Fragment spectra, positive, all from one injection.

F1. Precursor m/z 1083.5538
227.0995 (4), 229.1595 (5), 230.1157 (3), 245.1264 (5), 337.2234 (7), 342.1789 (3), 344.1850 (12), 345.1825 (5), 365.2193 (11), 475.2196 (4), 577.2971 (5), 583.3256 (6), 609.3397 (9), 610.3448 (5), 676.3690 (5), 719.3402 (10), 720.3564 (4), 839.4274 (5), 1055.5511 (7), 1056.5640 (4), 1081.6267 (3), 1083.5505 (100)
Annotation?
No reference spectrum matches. Formula: undetermined. Precursor loses CO to 1055.5511. Eluted at 354 s.

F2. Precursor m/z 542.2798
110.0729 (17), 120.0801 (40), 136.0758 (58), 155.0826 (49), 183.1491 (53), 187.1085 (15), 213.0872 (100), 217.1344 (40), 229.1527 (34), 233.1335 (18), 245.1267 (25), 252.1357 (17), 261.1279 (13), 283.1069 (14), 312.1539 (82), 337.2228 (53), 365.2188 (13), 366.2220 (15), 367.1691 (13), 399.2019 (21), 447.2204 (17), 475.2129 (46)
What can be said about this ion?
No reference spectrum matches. Formula: undetermined. Low-mass fragments fit 136.0758 C8H10NO+, 120.0801 C8H10N+. Eluted at 356 s.

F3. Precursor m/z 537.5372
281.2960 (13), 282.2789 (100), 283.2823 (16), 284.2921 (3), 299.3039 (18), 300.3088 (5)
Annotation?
[M+H]+ of C34H68N2O2; a weak lead is N-[2-(hexadecanoylamino)ethyl]hexadecanamide, CCCCCCCCCCCCCCCC(=O)NCCNC(=O)CCCCCCCCCCCCCCC or something close to it. Class: Fatty Acyls. (p = 0.67). Eluted at 381 s.
Peaks: 281.2960 C18H37N2+; 282.2789 C18H36NO+; 299.3039 C18H39N2O+
Ranked candidates for C34H68N2O2 [M+H]+: 0.67 N-[2-(hexadecanoylamino)ethyl]hexadecanamide, CCCCCCCCCCCCCCCC(=O)NCCNC(=O)CCCCCCCCCCCCCCC; 0.33 something else

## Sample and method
Species: Staphylococcus aureus
Instrument: impact
Run details: strain: LAC; method: positive polarity, MS2; time: 1.0 h; medium: CA-MHB
Title: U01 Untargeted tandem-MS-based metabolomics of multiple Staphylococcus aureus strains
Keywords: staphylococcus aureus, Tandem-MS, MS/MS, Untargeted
